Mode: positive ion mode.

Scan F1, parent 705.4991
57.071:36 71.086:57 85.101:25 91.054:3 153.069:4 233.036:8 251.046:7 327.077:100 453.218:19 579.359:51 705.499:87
Fragment formulas: 579.359 C36H52O4P+, 453.218 C27H34O4P+, 233.036 C12H10O3P+, 85.101 C6H13+, 71.086 C5H11+, 57.071 C4H9+. Tentative composition C45H70O4P+. tR 10.9 min.
Chance of each structure for C45H69O4P [M+H]+: tris(2-nonylphenyl) phosphate, CCCCCCCCCc1ccccc1OP(=O)(Oc1ccccc1CCCCCCCCC)Oc1ccccc1CCCCCCCCC: 0.09; tris[2-(7-methyloctyl)phenyl] phosphate, CC(C)CCCCCCc1ccccc1OP(=O)(Oc1ccccc1CCCCCCC(C)C)Oc1ccccc1CCCCCCC(C)C: 0.07; tris(4-nonylphenyl) phosphate, CCCCCCCCCc1ccc(OP(=O)(Oc2ccc(CCCCCCCCC)cc2)Oc2ccc(CCCCCCCCC)cc2)cc1: 0.07; CCCCCCC(C)(C)c1ccc(OP(=O)(Oc2ccc(C(C)(C)CCCCCC)cc2)Oc2ccc(C(C)(C)CCCCCC)cc2)cc1 (in silico): 0.04; other: 0.73

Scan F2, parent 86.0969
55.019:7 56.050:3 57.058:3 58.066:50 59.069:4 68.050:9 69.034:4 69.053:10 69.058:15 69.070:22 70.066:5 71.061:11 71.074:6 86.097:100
Assigned ions: 70.066 C4H8N+, 69.070 C5H9+, 58.066 C3H8N+. C5H12N+; most likely C5H11N as [M+H]+. No structure assigned. Class: Organonitrogen compounds. tR 10.9 min.
Chance of each structure for C5H11N [M+H]+: pentan-3-imine, CCC(=N)CC: 0.06; pentan-2-imine, CCCC(C)=N: 0.04; other: 0.90

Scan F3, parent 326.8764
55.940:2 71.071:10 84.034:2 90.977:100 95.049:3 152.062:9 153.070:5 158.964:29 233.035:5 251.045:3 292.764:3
Reads as inorganic or metal-containing ion. tR 10.9 min.

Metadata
Acquired on: Q Exactive Plus
Run details: setting: city: Ladera Ranch; state: CA; extract: methanol/dichloromethane/ethyl acetate/acetonitrile 1:1:1:1; material: backyard soil; method: C18 reverse phase, positive mode, Q Exactive Plus
Data set: Universtiy of Oklahoma USA soils 2019
Keywords: soil, citizen science
Accession: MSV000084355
